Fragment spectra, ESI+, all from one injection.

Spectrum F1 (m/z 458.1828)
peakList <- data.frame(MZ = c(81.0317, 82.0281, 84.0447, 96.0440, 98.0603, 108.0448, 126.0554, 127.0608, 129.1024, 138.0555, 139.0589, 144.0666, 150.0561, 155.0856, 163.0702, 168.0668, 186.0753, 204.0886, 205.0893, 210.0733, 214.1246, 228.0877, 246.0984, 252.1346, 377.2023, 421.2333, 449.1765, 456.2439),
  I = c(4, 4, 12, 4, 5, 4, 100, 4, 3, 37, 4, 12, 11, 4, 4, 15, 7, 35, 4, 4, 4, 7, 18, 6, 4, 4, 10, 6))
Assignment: Tentative composition C24H28NO8+. Confidence 0.79. Elutes at 154 s.
Peaks:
84.0447 = C4H6NO+
98.0603 = C5H8NO+
108.0448 = C6H6NO+
126.0554 = C6H8NO2+
138.0555 = C7H8NO2+
144.0666 = C6H10NO3+
150.0561 = C8H8NO2+
155.0856 = C12H11+
168.0668 = C8H10NO3+
228.0877 = C10H14NO5+
246.0984 = C10H16NO6+

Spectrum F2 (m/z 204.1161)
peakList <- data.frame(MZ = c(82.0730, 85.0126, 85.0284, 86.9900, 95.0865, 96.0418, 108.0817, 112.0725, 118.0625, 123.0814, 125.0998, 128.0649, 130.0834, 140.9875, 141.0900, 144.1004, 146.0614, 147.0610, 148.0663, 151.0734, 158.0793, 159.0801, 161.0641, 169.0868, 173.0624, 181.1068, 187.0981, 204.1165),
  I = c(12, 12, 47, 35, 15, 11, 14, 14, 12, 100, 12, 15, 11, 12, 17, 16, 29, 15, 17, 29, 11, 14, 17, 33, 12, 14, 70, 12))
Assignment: Unknown. Elutes at 167 s.

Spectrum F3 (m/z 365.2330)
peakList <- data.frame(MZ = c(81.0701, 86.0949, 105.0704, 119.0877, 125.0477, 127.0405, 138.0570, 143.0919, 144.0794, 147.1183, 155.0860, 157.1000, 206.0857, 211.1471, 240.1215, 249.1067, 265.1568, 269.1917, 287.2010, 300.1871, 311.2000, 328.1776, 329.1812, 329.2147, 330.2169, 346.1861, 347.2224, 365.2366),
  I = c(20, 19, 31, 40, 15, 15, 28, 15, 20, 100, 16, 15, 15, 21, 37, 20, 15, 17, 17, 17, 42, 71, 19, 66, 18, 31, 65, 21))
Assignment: Neutral losses: H2O to 347.2224, 3 H2O to 311.2000. Low-mass fragments fit 155.0860 C12H11+, 105.0704 C8H9+, 81.0701 C6H9+. Elutes at 169 s.

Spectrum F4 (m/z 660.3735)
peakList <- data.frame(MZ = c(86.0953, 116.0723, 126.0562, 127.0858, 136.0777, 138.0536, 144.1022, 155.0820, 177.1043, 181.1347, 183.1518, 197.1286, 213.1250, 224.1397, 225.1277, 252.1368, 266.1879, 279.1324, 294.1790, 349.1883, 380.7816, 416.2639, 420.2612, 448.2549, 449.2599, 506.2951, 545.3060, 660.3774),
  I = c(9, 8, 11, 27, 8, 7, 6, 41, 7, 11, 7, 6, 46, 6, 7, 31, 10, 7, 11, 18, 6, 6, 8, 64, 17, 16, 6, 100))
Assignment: Low-mass fragments fit 155.0820 C7H11N2O2+, 144.1022 C7H14NO2+. Elutes at 169 s.

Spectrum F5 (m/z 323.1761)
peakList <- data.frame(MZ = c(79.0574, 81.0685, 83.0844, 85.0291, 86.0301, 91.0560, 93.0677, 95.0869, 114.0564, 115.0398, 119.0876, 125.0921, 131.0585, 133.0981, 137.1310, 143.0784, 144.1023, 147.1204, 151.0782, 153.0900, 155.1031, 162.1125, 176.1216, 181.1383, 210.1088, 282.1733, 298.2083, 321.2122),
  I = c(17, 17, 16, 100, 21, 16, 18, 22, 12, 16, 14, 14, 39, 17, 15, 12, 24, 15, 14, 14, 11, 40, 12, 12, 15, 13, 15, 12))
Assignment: Low-mass fragments fit 144.1023 C7H14NO2+, 133.0981 C5H13N2O2+, 115.0398 C5H7O3+, 85.0291 C4H5O2+. Elutes at 203 s.

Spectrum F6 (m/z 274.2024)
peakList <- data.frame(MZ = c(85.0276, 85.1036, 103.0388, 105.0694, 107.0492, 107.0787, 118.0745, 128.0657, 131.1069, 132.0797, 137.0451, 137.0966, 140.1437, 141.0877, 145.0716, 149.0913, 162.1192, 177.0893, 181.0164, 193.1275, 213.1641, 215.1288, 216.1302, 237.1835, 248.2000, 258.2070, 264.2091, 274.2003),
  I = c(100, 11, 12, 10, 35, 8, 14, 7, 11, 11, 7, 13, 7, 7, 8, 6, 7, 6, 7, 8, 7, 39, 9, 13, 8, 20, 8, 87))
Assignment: Neutral losses: C3H9N to 215.1288. Low-mass fragments fit 140.1437 C9H18N+, 131.1069 C7H15O2+, 103.0388 C4H7O3+. Elutes at 179 s.

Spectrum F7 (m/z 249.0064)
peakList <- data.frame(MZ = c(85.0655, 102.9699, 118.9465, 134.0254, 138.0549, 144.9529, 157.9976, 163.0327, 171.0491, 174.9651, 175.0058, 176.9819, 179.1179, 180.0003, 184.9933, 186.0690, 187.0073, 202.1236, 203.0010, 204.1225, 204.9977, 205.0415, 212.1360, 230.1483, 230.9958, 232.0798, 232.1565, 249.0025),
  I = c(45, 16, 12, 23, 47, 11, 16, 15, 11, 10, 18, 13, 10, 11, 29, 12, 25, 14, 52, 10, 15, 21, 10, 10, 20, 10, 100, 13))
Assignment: Neutral losses: H2O to 230.9958, CH2O2 to 203.0010, C2H2O3 to 175.0058. Elutes at 54 s.

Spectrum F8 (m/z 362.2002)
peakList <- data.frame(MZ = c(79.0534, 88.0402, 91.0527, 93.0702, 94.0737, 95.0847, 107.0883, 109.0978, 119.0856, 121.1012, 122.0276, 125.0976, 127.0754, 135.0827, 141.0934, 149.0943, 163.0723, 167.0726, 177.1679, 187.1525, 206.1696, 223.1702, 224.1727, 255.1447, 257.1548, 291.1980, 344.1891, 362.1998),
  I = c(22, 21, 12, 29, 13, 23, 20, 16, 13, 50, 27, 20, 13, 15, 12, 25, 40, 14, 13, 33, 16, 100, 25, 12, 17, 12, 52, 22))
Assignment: Tentative composition C17H32NO5S+. Elutes at 186 s.

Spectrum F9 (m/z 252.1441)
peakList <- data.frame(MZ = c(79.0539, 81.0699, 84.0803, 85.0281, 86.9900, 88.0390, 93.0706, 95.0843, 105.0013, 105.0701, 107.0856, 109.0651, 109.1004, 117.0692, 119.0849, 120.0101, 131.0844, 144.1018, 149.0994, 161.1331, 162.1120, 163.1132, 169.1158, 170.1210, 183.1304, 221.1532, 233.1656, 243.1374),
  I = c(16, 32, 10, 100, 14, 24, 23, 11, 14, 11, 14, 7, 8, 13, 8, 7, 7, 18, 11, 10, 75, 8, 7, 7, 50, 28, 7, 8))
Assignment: Low-mass fragments fit 161.1331 C12H17+, 93.0706 C7H9+, 88.0390 C3H6NO2+. Elutes at 171 s.

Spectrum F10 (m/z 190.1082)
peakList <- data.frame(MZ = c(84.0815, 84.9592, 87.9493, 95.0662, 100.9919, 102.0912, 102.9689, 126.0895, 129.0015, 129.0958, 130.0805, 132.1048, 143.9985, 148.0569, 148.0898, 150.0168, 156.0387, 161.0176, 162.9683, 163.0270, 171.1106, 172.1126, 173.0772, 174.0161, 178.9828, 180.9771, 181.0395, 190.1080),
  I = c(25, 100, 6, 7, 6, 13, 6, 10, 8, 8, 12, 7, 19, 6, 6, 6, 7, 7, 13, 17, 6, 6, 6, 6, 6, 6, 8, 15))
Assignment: Tentative composition C8H16NO4+. Some main peaks are unassigned, so the spectrum may be mixed. Elutes at 96 s.

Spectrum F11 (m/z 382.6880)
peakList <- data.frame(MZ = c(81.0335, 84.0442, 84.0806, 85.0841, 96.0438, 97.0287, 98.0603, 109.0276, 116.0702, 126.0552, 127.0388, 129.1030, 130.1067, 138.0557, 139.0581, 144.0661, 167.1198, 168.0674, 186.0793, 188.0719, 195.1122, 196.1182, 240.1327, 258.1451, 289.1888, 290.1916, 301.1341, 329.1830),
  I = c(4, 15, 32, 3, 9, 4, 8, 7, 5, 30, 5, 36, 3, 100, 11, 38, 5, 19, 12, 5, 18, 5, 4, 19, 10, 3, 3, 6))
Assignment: Low-mass fragments fit 144.0661 C6H10NO3+, 138.0557 C7H8NO2+, 129.1030 C6H13N2O+, 126.0552 C6H8NO2+, 98.0603 C5H8NO+, 84.0806 C5H10N+, 84.0442 C4H6NO+. Commonly read as 84.0806 (lysine or pipecolate immonium), 84.0442 (glutamate or glutamine fragment), though other structures fit. Elutes at 152 s.

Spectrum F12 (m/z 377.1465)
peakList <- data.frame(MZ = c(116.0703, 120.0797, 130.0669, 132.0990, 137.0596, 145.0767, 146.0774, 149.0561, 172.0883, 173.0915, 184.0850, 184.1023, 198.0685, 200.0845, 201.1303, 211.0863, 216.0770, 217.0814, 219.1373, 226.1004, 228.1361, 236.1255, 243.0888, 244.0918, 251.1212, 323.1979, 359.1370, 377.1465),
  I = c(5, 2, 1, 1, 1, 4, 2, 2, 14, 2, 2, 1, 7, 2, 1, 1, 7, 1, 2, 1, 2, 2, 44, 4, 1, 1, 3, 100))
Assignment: Likely Riboflavin, Cc1cc2nc3c(=O)[nH]c(=O)nc-3n(CC(O)C(O)C(O)CO)c2cc1C (C17H20N4O6, [M+H]+). Likely class: Pteridines and derivatives. Confidence 0.90. Elutes at 166 s.
Peaks:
116.0703 = C5H10NO2+
145.0767 = C9H9N2+
149.0561 = C4H9N2O4+
198.0685 = C13H10O2+•
216.0770 = C11H10N3O2+
243.0888 = C12H11N4O2+ from *n1c2nc(=O)[nH]c(=O)c-2nc2cc(C)c(C)cc21
359.1370 = C17H19N4O5+ (H2O lost)
377.1465 = precursor
Candidates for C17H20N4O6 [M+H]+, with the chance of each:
Riboflavin, Cc1cc2nc3c(=O)[nH]c(=O)nc-3n(CC(O)C(O)C(O)CO)c2cc1C, p=0.90
not listed, p=0.10

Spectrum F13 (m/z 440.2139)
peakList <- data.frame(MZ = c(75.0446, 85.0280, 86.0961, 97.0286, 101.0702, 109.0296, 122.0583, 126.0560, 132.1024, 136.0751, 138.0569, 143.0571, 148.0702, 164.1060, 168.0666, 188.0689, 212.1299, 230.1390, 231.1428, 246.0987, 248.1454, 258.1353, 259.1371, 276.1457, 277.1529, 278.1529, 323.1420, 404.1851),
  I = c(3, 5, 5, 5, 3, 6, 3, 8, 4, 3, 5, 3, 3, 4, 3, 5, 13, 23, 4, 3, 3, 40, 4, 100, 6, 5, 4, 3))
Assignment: Tentative composition C18H34NO11+. Confidence 0.86. Elutes at 150 s.
Peaks:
85.0280 = C4H5O2+
86.0961 = C5H12N+
97.0286 = C5H5O2+
109.0296 = C6H5O2+
126.0560 = C6H8NO2+
132.1024 = C6H14NO2+
230.1390 = C11H20NO4+
258.1353 = C12H20NO5+
276.1457 = C12H22NO6+

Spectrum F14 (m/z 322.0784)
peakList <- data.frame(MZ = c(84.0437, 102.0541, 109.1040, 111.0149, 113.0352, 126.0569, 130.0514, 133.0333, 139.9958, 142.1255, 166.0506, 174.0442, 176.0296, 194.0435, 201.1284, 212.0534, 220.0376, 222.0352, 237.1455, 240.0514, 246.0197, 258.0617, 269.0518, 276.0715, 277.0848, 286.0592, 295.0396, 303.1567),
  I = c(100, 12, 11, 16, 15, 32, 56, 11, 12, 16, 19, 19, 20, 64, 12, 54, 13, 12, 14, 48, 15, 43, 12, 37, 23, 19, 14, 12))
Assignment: C11H16NO10+; most likely C11H15NO10 as [M+H]+. No structure assigned. Elutes at 36 s.

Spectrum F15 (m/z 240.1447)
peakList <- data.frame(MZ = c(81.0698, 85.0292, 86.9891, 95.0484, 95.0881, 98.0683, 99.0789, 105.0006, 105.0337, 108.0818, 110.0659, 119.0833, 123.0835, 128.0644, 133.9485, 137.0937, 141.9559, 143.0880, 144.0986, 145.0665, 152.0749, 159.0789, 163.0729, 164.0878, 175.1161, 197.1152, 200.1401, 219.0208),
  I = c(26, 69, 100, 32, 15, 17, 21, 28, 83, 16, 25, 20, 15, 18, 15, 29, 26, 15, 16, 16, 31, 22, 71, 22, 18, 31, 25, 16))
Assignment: Unknown. Elutes at 179 s.

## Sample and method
Organism: Homo sapiens
MS platform: maXis
Cesarean delivery: No
Material: stool
Clinical group: rotavirus vaccine responder
Extract: 90% ethanol
Treatment: antibiotic use: Never
Dataset: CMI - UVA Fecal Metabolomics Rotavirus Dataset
